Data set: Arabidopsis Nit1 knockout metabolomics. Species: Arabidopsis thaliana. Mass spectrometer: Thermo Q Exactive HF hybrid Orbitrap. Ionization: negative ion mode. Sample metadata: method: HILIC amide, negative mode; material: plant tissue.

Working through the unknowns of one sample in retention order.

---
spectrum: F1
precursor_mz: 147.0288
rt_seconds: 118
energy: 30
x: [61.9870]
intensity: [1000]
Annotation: Tentative composition C5H7O5-. This scan alone may not settle the call. Much of the strong signal is not assigned to this ion. The spectrum may be mixed.

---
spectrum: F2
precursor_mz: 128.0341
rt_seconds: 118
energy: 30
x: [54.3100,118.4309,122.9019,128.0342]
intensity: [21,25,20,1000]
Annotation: Ion formula C5H6NO3-; adduct and structure open. This scan alone may not settle the call.

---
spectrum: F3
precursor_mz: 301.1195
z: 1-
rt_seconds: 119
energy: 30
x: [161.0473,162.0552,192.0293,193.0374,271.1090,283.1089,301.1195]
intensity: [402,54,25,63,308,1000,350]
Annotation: C16H17N2O4-; most likely C16H18N2O4 as [M-H]-. No structure assigned.

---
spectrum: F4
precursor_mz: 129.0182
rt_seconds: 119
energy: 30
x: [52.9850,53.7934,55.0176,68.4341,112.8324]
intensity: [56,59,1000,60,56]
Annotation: Tentative composition C5H5O4-. This scan alone may not settle the call. Estimated probability 0.89.
Peak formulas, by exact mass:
  55.0176 C3H3O- (loss of C2H2O3)

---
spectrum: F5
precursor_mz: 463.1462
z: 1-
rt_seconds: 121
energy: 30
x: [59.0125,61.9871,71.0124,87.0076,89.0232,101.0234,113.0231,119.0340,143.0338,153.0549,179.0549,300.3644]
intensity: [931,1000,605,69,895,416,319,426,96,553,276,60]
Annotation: Ion formula C19H27O13-; adduct and structure open. Estimated probability 0.99.
Peak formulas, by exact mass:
  59.0125 C2H3O2-
  71.0124 C3H3O2-
  87.0076 C3H3O3-
  89.0232 C3H5O3-
  101.0234 C4H5O3-
  113.0231 C5H5O3-
  119.0340 C4H7O4-
  143.0338 C6H7O4-
  153.0549 C8H9O3-
  179.0549 C6H11O6-

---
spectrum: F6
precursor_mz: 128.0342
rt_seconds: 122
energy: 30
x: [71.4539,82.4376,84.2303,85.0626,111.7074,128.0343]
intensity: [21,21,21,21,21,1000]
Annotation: Ion formula C5H6NO3-; adduct and structure open. This scan alone may not settle the call.

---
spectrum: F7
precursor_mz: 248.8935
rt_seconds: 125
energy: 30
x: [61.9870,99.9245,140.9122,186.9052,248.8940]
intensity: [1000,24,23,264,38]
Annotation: Likely inorganic or metal-containing ion. Estimated probability 0.80.

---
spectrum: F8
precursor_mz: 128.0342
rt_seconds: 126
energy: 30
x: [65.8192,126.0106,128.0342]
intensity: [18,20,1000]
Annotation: Tentative composition C5H6NO3-. This scan alone may not settle the call.

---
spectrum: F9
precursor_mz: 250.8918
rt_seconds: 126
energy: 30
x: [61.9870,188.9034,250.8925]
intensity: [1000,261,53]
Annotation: Likely inorganic or metal-containing ion. Estimated probability 0.80.

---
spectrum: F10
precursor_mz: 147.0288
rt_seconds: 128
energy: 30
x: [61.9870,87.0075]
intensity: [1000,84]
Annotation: Tentative composition C5H7O5-. Another ion of the same compound would help confirm this. Much of the strong signal is not assigned to this ion. The spectrum may be mixed.

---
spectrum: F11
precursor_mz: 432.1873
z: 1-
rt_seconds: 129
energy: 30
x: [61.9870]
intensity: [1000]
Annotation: Tentative composition C19H30NO10-. This scan alone may not settle the call. Estimated probability 0.76.

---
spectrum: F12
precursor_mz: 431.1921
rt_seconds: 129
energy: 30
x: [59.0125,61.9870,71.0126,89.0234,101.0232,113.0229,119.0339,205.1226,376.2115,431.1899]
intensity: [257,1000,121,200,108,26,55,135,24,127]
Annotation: Ion formula C20H31O10-; adduct and structure open. Much of the strong signal is not assigned to this ion.

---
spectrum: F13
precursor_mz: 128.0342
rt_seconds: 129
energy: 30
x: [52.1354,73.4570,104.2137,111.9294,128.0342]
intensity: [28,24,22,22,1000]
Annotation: Tentative composition C5H6NO3-. This scan alone may not settle the call.

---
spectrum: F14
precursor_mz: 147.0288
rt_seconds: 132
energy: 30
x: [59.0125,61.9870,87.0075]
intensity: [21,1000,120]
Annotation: Tentative composition C5H7O5-. Another ion of the same compound would help confirm this. Much of the strong signal is not assigned to this ion. The spectrum may be mixed.

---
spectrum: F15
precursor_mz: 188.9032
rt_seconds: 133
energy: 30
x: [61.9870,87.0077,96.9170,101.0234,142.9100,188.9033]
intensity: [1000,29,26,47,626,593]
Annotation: Likely inorganic or metal-containing ion. Estimated probability 0.80.

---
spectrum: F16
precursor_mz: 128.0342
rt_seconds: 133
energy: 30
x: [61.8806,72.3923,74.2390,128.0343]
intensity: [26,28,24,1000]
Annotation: Tentative composition C5H6NO3-. This scan alone may not settle the call.
